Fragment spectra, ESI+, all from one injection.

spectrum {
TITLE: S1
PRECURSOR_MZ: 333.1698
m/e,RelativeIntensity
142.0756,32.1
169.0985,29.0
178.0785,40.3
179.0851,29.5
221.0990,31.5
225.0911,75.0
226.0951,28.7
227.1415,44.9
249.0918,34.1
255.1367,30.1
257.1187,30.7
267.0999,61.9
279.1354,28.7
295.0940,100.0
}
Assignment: Ion C19H25O5+, likely [M+H]+ of C19H24O5; structure open. Much of the strong signal is not assigned to this ion. Elutes at 2.7 min.

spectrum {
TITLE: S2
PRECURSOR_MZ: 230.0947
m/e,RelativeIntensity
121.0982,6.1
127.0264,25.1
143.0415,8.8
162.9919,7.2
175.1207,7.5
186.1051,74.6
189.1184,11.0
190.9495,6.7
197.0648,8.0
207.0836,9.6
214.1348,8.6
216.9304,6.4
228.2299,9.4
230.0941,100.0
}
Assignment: Composition C9H16N3O2S+; not identified further. This scan alone may not settle the call. Elutes at 4.7 min.

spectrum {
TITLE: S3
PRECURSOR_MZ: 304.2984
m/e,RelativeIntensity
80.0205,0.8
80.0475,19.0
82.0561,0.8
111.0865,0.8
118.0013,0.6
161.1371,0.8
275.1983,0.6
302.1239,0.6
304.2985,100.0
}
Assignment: Composition C21H38N+; not identified further. This scan alone may not settle the call. Elutes at 5.6 min.

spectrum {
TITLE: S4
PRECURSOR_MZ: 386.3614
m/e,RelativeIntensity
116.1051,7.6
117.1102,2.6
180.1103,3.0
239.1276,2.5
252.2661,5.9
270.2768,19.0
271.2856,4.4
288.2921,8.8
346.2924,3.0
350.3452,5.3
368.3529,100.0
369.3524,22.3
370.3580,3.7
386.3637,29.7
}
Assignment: Composition C23H48NO3+; not identified further. This scan alone may not settle the call. Elutes at 6.3 min.

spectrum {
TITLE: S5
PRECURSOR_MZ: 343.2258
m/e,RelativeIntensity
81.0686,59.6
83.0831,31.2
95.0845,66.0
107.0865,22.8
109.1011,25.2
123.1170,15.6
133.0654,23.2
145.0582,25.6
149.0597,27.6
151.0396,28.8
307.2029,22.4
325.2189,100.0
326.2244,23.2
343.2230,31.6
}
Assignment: Composition C22H31O3+; not identified further. Elutes at 6.5 min.

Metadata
Organism: Homo sapiens
Instrument: maXis
Study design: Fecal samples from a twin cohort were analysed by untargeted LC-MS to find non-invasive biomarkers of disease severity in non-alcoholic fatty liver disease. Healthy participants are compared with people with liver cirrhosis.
Clinical group: healthy
Material: feces
Method: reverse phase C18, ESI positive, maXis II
Extract: methanol-water (1:1)
Dataset: twin study
Tags: fecal, NAFLD, twins
Repository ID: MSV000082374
